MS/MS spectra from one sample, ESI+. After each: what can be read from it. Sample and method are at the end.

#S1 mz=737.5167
81.070 1 C6H9+
111.042 2 C4H8NaO2+
127.037 1 C4H8NaO3+
155.068 2 C6H12NaO3+
171.063 2 C6H12NaO4+
184.073 1 C9H12O4+•
199.094 2 C8H16NaO4+
287.147 2 C12H24NaO6+
304.263 7
306.279 12
311.294 2 C20H39O2+
335.258 3 C21H35O3+
337.274 3 C21H37O3+
737.516 100 C40H74NaO10+ (precursor)
Interpretation: C40H74NaO10+; most likely C40H74O10 as [M+Na]+. No structure assigned. Likely class: Benzene and substituted derivatives. Another ion of the same compound would help confirm this. Estimated probability 0.90. Observed at 8.8 min.

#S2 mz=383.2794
57.070 70 C4H9+
89.060 79
93.070 11 C7H9+
121.065 100 C8H9O+
133.086 36
147.081 9 C10H11O+
165.091 59 C10H13O2+
177.112 8
183.102 6 C10H15O3+
209.117 15 C12H17O3+
233.190 9 C16H25O+
271.154 96 C14H23O5+
272.158 9
277.217 6 C18H29O2+
Interpretation: Tentatively Triton X-45(n=4), CC(C)(C)CC(C)(C)c1ccc(OCCOCCOCCOCCO)cc1 or a related isomer (C22H38O5, [M+H]+). Likely class: Benzene and substituted derivatives. Estimated probability 0.52. Observed at 9.0 min.
Possible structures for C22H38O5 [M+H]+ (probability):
  Triton X-45(n=4), CC(C)(C)CC(C)(C)c1ccc(OCCOCCOCCOCCO)cc1 45%
  other 55%

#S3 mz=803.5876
57.070 53 C4H9+
87.044 18 C4H7O2+
89.060 100
121.065 13 C8H9O+
131.070 7 C6H11O3+
133.086 65
147.080 12 C10H11O+
149.096 7 C10H13O+
165.091 8 C10H13O2+
177.112 20
184.073 6
259.206 6 C18H27O+
277.216 14 C18H29O2+
389.342 10 C26H45O2+
Interpretation: Tentative composition C44H83O12+. Estimated probability 0.58. Observed at 8.8 min.
Possible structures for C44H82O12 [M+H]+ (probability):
  CCCCCCCCOCCOCCOCCOCCOCCOCCOCCOCCOCCOCCOCCOc1ccc(CCCCCCCC)cc1 14%
  other 86%

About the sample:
Species: Alternaria
MS platform: Q Exactive
Time: 3 weeks
Extract: ethyl acetate
Material: fungal culture extract
Method: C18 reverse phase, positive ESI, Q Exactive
Project: Chemical and Genetic Fungal Diversity
Tags: LCMS, ALTERNARIA
